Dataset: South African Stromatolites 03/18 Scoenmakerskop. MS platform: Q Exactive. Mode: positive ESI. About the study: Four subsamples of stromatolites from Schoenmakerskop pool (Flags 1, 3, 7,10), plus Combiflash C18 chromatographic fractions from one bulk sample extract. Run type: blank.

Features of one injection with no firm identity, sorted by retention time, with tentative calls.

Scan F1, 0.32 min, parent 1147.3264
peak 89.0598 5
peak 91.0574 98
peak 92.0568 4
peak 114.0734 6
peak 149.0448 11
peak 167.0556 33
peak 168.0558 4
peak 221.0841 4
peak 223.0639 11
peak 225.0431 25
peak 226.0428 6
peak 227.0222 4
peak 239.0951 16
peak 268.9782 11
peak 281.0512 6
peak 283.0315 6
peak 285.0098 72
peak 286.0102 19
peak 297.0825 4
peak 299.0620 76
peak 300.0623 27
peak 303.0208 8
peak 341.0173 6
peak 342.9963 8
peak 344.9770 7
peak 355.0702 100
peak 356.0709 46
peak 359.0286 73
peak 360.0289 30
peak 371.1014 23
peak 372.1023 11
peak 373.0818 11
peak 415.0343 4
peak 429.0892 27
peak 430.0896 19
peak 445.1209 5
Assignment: Reads as siloxane background ion.

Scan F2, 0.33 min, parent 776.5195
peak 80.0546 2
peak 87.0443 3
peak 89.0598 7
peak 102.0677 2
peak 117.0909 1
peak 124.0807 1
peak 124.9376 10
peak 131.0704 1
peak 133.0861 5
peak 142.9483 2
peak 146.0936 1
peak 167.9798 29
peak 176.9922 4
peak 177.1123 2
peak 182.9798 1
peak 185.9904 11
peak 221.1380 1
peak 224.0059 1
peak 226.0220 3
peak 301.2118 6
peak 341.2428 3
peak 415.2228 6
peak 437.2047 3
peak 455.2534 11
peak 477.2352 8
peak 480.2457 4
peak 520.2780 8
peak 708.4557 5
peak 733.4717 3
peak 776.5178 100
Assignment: Neutral losses: C5H8 to 708.4557.

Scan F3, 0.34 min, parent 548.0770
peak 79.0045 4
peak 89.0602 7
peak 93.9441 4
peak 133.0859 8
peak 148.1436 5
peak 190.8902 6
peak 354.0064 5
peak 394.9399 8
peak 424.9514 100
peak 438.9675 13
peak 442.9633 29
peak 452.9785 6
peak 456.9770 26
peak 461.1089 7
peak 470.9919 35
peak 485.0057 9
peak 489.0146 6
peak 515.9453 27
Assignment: Reads as inorganic or metal-containing ion.

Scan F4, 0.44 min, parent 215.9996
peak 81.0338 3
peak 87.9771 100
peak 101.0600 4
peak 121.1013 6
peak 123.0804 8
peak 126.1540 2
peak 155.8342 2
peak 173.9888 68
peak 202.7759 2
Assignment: Neutral losses: C2H2O to 173.9888.

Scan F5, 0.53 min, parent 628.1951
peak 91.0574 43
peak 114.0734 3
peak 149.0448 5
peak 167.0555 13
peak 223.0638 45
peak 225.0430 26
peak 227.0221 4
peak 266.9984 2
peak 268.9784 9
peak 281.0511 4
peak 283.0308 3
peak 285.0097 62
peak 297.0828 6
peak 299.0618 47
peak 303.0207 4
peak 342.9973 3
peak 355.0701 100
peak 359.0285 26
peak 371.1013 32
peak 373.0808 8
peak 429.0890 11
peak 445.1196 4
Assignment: Reads as siloxane background ion.

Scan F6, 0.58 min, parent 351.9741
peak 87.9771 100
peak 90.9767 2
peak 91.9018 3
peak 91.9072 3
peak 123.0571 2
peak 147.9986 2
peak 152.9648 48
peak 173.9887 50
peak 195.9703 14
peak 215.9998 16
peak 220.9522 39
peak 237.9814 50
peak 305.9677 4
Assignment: Reads as inorganic or metal-containing ion.

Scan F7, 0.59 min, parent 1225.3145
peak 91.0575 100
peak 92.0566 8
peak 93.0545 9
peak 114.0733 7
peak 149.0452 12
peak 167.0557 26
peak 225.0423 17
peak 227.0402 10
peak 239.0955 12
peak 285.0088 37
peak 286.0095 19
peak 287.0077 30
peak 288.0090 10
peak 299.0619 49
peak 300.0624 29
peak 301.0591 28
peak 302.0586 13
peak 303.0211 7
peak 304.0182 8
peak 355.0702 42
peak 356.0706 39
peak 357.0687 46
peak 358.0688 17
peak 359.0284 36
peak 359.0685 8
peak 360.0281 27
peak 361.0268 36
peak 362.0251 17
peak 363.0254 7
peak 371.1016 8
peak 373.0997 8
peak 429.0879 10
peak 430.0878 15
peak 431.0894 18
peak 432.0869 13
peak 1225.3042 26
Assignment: No confident match or formula.

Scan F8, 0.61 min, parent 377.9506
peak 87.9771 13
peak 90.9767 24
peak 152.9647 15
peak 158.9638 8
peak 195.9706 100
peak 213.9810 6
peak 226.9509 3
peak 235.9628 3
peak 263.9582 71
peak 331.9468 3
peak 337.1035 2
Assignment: Reads as inorganic or metal-containing ion.

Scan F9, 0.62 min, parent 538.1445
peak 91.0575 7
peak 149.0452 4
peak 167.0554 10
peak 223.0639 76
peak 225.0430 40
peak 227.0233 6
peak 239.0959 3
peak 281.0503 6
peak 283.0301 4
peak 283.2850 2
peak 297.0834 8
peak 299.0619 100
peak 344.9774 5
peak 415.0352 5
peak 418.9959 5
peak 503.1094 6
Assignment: Reads as siloxane background ion.

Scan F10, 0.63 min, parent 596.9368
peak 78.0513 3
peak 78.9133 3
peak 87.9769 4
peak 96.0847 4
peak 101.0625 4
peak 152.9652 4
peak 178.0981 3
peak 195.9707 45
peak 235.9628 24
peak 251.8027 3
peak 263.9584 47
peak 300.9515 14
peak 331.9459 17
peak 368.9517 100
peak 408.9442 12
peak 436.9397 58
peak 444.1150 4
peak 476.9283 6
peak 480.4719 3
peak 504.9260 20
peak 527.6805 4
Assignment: Reads as inorganic or metal-containing ion.

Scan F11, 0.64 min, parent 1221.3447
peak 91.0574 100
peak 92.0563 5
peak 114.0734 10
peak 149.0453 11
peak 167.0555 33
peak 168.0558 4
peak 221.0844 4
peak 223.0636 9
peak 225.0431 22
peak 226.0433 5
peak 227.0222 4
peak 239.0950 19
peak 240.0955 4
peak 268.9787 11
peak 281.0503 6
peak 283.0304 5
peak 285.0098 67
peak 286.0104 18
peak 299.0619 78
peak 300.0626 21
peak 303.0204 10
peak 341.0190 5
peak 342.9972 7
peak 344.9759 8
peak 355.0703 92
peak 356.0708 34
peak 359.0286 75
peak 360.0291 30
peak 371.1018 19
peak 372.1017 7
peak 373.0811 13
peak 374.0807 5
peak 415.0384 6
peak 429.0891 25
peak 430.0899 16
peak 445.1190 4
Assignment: Reads as siloxane background ion.

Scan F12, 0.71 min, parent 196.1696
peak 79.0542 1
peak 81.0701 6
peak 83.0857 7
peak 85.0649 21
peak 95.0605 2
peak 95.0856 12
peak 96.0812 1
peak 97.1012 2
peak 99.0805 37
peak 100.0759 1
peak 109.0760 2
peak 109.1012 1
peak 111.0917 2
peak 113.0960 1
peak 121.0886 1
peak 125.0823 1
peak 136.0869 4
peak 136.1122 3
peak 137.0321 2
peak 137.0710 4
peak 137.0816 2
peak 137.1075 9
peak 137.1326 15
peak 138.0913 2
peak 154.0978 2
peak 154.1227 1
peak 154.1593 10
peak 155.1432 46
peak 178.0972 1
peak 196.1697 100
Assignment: Tentative composition C12H22NO+.
Peaks: 196.1697 C12H22NO+ precursor | 155.1432 C10H19O+ | 154.1593 C10H20N+ | 137.1326 C10H17+ | 136.1122 C9H14N+ | 99.0805 C6H11O+ | 95.0856 C7H11+ | 85.0649 C5H9O+ | 83.0857 C6H11+ | 81.0701 C6H9+

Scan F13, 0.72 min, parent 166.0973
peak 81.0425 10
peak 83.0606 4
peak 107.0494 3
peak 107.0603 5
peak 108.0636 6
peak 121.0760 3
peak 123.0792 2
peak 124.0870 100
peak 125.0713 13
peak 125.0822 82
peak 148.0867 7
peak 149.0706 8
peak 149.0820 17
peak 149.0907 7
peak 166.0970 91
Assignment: Ion C8H12N3O+, likely [M+H]+ of C8H11N3O; structure open.
Possible structures for C8H11N3O [M+H]+ (probability): N-(2,5-dimethylpyrimidin-4-yl)acetamide, CC(=O)Nc1nc(C)ncc1C (in silico) (0.09) | CC(=O)Nc1cnc(C)nc1C (in silico) (0.04) | CC(=O)Nc1nc(C)cnc1C (in silico) (0.04) | something else (0.83)
Peaks: 166.0970 C8H12N3O+ precursor | 149.0706 C8H9N2O+ | 148.0867 C8H10N3+ | 125.0713 C6H9N2O+ | 124.0870 C6H10N3+ | 107.0603 C6H7N2+ | 83.0606 C4H7N2+

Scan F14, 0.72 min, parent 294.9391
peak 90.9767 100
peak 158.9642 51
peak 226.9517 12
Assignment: Reads as inorganic or metal-containing ion.

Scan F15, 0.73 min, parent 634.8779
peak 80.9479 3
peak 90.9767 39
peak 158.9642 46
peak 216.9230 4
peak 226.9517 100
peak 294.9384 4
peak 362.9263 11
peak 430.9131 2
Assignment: Reads as inorganic or metal-containing ion.

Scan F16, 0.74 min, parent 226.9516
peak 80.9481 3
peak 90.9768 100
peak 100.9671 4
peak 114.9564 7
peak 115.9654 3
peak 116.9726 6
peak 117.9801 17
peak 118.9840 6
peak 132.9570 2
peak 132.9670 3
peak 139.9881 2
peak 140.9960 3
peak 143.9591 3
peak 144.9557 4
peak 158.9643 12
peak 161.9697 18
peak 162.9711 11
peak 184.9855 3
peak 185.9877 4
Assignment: Reads as inorganic or metal-containing ion.
